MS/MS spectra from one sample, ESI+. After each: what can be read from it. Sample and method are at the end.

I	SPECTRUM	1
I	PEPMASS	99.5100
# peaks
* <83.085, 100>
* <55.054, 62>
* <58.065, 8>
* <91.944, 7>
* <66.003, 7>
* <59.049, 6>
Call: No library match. No formula scored well. Elutes at 707 s.

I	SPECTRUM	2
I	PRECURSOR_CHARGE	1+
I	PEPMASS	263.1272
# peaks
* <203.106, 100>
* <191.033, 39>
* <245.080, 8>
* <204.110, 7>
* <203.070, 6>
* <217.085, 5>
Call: Best ion formula, uncertain: C15H19O4+. Elutes at 641 s.
Peak assignments: m/z 191.033 C10H7O4+ loss of C5H12 | m/z 203.070 C12H11O3+ loss of C3H8O | m/z 203.106 C13H15O2+ loss of C2H4O2 | m/z 217.085 C13H13O3+ loss of C2H6O

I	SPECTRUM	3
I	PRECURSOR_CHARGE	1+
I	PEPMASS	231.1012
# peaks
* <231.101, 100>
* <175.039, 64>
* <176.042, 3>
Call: Likely formula C14H14O3 ([M+H]+, ion C14H15O3+). Elutes at 710 s.
Peak assignments: m/z 175.039 C10H7O3+ loss of C4H8 | m/z 231.101 precursor
Possible structures for C14H14O3 [M+H]+ (probability): Demethylsuberosin, CC(C)=CCc1cc2ccc(=O)oc2cc1O, p=14% | not listed, p=86%

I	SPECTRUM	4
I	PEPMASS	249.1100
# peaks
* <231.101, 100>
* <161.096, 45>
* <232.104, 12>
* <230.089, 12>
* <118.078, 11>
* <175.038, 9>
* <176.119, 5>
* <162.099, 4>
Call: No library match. Ranked ion formulas (unconfirmed): C14H17O4+ (score 0.87, explains 68%). The first would be C14H16O4 as [M+H]+. Under C14H17O4+: assigned ions: 231.101 C14H15O3+, 175.038 C10H7O3+, 161.096 C11H13O+. Elutes at 657 s.

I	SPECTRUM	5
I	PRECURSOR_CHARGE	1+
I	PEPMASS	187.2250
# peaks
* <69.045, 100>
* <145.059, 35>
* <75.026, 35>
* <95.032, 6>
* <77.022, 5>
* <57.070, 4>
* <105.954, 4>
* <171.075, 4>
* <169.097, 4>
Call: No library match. No formula scored well. Elutes at 725 s.

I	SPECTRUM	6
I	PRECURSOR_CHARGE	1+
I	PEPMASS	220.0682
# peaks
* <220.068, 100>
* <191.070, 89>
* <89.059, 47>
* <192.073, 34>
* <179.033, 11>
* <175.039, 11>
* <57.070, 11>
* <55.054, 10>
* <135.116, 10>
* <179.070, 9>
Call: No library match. No formula scored well. Small ions: 89.059 C4H9O2+, 57.070 C4H9+, 55.054 C4H7+. Commonly read as 89.059 (polyethylene glycol unit), though other structures fit. Elutes at 660 s.

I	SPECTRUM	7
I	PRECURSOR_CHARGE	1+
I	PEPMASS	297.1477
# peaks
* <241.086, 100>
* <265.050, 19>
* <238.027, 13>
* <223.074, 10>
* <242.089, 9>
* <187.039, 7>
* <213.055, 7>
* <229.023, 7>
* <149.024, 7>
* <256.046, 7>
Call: Likely formula C19H20O3 ([M+H]+, ion C19H21O3+). Elutes at 642 s.
Peak assignments: m/z 149.024 C8H5O3+ | m/z 187.039 C11H7O3+ | m/z 213.055 C13H9O3+ loss of C6H12 | m/z 223.074 C15H11O2+ loss of C4H10O | m/z 241.086 C15H13O3+ loss of C4H8

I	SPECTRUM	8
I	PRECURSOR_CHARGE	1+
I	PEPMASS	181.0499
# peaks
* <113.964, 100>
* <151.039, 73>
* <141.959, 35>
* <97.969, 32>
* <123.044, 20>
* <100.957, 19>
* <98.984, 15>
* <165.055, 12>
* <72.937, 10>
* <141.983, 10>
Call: Best ion formula, uncertain: C9H9O4+. Possibly formed in the source. Some main peaks are unassigned, so the spectrum may be mixed. Elutes at 649 s.

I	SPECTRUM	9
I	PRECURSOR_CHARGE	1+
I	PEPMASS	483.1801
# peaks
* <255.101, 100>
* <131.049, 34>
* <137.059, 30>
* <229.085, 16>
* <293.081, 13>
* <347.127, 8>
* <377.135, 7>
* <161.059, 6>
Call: Likely formula C30H26O6 ([M+H]+, ion C30H27O6+). Elutes at 647 s.
Peak assignments: m/z 131.049 C9H7O+ | m/z 137.059 C8H9O2+ | m/z 161.059 C10H9O2+ | m/z 229.085 C14H13O3+ | m/z 255.101 C16H15O3+ | m/z 293.081 C18H13O4+ | m/z 347.127 C22H19O4+ | m/z 377.135 C23H21O5+

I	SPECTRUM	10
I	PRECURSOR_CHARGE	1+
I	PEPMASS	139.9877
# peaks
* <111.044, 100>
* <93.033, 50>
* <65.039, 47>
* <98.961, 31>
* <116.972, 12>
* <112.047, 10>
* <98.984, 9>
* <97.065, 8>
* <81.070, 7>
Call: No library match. No formula scored well. Elutes at 685 s.

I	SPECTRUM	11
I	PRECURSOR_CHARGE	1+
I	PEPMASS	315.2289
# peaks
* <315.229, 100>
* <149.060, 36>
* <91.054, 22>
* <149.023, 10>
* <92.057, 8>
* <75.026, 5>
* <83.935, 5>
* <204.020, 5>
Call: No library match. Ranked ion formulas (unconfirmed): C16H31N2O4+ (score 0.21, explains 71%). Elutes at 690 s.

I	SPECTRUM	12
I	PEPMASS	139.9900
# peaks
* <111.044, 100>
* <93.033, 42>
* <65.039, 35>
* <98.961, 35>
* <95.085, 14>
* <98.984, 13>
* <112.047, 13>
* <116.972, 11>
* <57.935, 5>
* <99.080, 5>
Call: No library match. No formula scored well. Elutes at 658 s.

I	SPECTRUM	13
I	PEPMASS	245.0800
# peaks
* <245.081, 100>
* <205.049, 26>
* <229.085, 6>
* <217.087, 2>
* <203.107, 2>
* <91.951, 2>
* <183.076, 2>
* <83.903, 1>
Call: Best ion formula, uncertain: C14H13O4+. Elutes at 699 s.
Peak assignments: m/z 205.049 C11H9O4+ loss of C3H4 | m/z 217.087 C13H13O3+ loss of CO | m/z 245.081 precursor

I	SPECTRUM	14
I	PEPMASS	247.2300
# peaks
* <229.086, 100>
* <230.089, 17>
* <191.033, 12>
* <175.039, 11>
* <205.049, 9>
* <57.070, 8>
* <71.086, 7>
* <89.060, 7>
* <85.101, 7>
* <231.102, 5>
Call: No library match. No formula scored well. Elutes at 648 s.

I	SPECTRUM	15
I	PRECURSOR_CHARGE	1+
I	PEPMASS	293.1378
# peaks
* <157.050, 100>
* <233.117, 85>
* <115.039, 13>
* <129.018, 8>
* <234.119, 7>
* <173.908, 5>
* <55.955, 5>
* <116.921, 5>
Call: Likely formula C16H20O5 ([M+H]+, ion C16H21O5+). Elutes at 709 s.
Peak assignments: m/z 115.039 C5H7O3+ | m/z 129.018 C5H5O4+ | m/z 157.050 C7H9O4+ | m/z 233.117 C14H17O3+ loss of C2H4O2

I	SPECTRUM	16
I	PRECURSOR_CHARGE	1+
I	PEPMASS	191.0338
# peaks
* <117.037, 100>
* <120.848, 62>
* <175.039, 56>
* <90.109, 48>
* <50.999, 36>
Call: Likely formula C10H6O4 ([M+H]+, ion C10H7O4+). Some main peaks are unassigned, so the spectrum may be mixed. Elutes at 720 s.

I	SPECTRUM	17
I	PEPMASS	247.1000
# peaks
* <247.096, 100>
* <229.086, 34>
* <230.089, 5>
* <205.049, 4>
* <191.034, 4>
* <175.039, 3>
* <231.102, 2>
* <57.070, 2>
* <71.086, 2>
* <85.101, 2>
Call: Likely metal adduct ion. Elutes at 647 s.

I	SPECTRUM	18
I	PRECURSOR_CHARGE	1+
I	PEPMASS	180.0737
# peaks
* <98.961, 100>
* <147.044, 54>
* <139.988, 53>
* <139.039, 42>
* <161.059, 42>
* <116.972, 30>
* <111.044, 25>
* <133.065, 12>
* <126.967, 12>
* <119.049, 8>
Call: Best ion formula, uncertain: C10H11O3+. What was isolated is the M+1 isotope of that ion. Elutes at 650 s.

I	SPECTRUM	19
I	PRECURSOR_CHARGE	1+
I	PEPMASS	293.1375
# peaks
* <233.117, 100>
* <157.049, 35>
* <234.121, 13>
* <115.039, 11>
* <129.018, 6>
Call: Likely formula C16H20O5 ([M+H]+, ion C16H21O5+). Elutes at 674 s.
Peak assignments: m/z 115.039 C5H7O3+ | m/z 129.018 C5H5O4+ | m/z 157.049 C7H9O4+ | m/z 233.117 C14H17O3+ loss of C2H4O2

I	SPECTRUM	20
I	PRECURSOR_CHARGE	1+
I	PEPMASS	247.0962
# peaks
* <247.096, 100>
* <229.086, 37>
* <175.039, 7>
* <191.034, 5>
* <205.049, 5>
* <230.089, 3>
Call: [M+H]+ of C14H14O4; probably Marmesin, CC(C)(O)C1Cc2cc3ccc(=O)oc3cc2O1 or a near isomer. Likely class: Coumarins and derivatives. Elutes at 692 s.
Peak assignments: m/z 175.039 C10H7O3+ loss of C4H8O | m/z 191.034 C10H7O4+ loss of C4H8 | m/z 205.049 C11H9O4+ loss of C3H6 | m/z 229.086 C14H13O3+ loss of H2O | m/z 247.096 precursor
Possible structures for C14H14O4 [M+H]+ (probability): Marmesin, CC(C)(O)C1Cc2cc3ccc(=O)oc3cc2O1, p=39% | Aegelinol, CC1(C)Oc2cc3oc(=O)ccc3cc2CC1O, p=7% | CC1(C)Oc2ccc3oc(=O)ccc3c2CC1O, p=3% | not listed, p=51%

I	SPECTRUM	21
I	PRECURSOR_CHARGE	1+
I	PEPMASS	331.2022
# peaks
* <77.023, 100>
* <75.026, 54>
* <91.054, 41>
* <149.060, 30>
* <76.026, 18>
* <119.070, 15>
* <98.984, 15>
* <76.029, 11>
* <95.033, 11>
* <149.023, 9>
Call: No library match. No formula scored well. Small ions: 119.070 C5H11O3+, 77.023 C2H5O3+. Elutes at 689 s.

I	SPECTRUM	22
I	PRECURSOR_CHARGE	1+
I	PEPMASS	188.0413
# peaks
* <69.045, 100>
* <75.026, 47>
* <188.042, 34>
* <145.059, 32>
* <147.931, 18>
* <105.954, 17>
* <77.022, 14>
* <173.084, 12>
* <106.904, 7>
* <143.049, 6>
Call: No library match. No formula scored well. Small ions: 69.045 C3H5N2+. Elutes at 662 s.

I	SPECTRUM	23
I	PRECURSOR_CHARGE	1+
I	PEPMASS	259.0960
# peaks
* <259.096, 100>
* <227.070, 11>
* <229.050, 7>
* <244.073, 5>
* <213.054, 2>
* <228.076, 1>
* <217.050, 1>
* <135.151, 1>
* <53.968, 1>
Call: [M+H]+ of C15H14O4; a weak lead is Xanthoxyletin, COc1c2c(cc3oc(=O)ccc13)OC(C)(C)C=C2 or something close to it. Elutes at 679 s.
Peak assignments: m/z 213.054 C13H9O3+ loss of C2H6O | m/z 217.050 C12H9O4+ loss of C3H6 | m/z 227.070 C14H11O3+ loss of CH4O | m/z 229.050 C13H9O4+ loss of C2H6 | m/z 259.096 precursor
Possible structures for C15H14O4 [M+H]+ (probability): Xanthoxyletin, COc1c2c(cc3oc(=O)ccc13)OC(C)(C)C=C2, p=29% | not listed, p=71%

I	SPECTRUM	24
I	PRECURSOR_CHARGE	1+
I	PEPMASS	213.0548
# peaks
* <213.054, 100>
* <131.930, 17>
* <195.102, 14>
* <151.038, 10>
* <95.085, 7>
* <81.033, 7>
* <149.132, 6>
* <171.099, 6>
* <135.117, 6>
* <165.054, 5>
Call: Best ion formula, uncertain: C13H9O3+. Another ion of the same compound would help confirm this. Elutes at 653 s.

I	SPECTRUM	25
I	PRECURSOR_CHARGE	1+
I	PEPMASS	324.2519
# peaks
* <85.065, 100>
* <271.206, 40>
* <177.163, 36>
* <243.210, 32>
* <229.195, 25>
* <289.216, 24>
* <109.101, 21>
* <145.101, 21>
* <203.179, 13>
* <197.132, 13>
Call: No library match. Ranked ion formulas (unconfirmed): C19H34NO3+ (score 0.65, explains 93%). The first would be C19H33NO3 as [M+H]+. Under C19H34NO3+: fragment formulas: 289.216 C19H29O2+, 271.206 C19H27O+, 243.210 C18H27+, 229.195 C17H25+, 203.179 C15H23+, 177.163 C13H21+, 145.101 C11H13+, 109.101 C8H13+, 85.065 C5H9O+. Precursor loses H2O + NH3 to 289.216. Elutes at 650 s.

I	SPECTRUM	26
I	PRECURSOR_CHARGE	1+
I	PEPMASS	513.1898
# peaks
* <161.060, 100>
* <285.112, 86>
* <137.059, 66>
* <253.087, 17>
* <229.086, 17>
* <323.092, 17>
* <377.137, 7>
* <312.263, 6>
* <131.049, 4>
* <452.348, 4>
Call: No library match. Ranked ion formulas (unconfirmed): C31H29O7+ (score 0.38, explains 80%). Elutes at 646 s.

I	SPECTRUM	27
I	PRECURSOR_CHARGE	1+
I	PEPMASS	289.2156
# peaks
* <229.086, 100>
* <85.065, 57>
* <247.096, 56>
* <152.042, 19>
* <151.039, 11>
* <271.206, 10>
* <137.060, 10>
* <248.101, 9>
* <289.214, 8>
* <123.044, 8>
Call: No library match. No formula scored well. Precursor loses H2O to 271.206. Elutes at 648 s.

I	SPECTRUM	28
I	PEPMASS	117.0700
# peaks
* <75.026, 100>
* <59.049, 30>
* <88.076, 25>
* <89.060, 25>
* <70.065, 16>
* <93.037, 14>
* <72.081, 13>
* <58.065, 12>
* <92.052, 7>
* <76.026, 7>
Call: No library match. No formula scored well. Elutes at 645 s.

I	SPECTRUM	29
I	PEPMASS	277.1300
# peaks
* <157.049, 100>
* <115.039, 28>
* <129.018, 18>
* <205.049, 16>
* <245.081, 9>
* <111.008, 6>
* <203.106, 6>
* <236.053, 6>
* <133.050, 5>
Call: Likely Triethyl citrate, CCOC(=O)CC(O)(CC(=O)OCC)C(=O)OCC (C12H20O7, [M+H]+). Likely class: Carboxylic acids and derivatives. Elutes at 657 s.
Peak assignments: m/z 111.008 C5H3O3+ | m/z 115.039 C5H7O3+ | m/z 129.018 C5H5O4+ | m/z 133.050 C5H9O4+ | m/z 157.049 C7H9O4+
Possible structures for C12H20O7 [M+H]+ (probability): Triethyl citrate, CCOC(=O)CC(O)(CC(=O)OCC)C(=O)OCC, p=89% | not listed, p=11%

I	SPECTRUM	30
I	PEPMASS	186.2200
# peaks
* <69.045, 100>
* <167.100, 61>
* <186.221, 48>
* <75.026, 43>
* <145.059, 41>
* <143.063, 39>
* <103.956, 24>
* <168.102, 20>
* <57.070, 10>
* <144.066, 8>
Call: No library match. No formula scored well. Small ions: 57.070 C4H9+. Elutes at 675 s.

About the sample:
Organisms in the study include: Bacteria, Fungi
Instrument: Q Exactive Plus
Preparation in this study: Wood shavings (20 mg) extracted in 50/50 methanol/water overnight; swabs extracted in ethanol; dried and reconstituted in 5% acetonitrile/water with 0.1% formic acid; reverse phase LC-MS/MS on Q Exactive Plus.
Material: wood shavings extract
Extract: 50% methanol soak
Method: reverse phase LC-MS/MS, Q Exactive Plus
Project: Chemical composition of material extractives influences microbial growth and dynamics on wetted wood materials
